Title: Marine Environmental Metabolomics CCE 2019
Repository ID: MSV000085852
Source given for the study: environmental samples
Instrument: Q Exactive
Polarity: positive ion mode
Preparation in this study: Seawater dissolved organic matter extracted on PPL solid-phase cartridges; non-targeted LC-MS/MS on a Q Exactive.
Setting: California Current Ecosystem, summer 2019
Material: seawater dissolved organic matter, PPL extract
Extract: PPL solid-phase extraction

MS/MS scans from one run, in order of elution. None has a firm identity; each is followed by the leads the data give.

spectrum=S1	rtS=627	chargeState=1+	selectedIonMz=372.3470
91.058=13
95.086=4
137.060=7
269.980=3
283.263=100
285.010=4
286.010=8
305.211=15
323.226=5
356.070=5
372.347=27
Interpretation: [M]+ of C22H46NO3; a weak lead is 2-hexadecanoyloxyethyl-(2-hydroxyethyl)-dimethylazanium, CCCCCCCCCCCCCCCC(=O)OCC[N+](C)(C)CCO or something close to it.
Fragment ions: 95.086 C7H11+ | 283.263 C18H35O2+ (C4H11NO lost) | 372.347 C22H46NO3+ precursor
Ranked candidates for C22H46NO3 [M]+: 2-hexadecanoyloxyethyl-(2-hydroxyethyl)-dimethylazanium, CCCCCCCCCCCCCCCC(=O)OCC[N+](C)(C)CCO 0.63 | something else 0.37

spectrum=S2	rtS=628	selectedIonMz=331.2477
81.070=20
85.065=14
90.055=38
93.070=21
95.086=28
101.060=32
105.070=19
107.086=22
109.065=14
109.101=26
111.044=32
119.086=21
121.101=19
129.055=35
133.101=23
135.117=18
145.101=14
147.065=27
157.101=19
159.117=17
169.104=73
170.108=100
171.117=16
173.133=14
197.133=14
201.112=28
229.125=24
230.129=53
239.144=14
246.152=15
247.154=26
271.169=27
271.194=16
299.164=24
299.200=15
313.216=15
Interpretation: Likely formula C18H34O5 ([M+H]+, ion C18H35O5+).
Fragment ions: 81.070 C6H9+ | 85.065 C5H9O+ | 93.070 C7H9+ | 95.086 C7H11+ | 101.060 C5H9O2+ | 105.070 C8H9+ | 107.086 C8H11+ | 109.065 C7H9O+ | 109.101 C8H13+ | 111.044 C6H7O2+ | 119.086 C9H11+ | 121.101 C9H13+ | 129.055 C6H9O3+ | 133.101 C10H13+ | 135.117 C10H15+ | 147.065 C6H11O4+ | 159.117 C12H15+ | 171.117 C13H15+ | 173.133 C13H17+ | 201.112 C10H17O4+ | 247.154 C12H23O5+ (C6H12 lost)

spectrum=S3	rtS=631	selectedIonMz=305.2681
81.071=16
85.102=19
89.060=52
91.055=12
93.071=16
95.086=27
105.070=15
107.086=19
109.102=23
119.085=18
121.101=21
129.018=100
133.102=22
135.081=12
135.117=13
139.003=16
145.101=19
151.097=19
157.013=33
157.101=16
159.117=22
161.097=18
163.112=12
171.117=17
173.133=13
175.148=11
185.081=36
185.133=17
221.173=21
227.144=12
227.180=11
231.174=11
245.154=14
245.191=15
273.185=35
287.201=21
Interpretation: Best ion formula, uncertain: C17H37O4+. This scan alone may not settle the call.
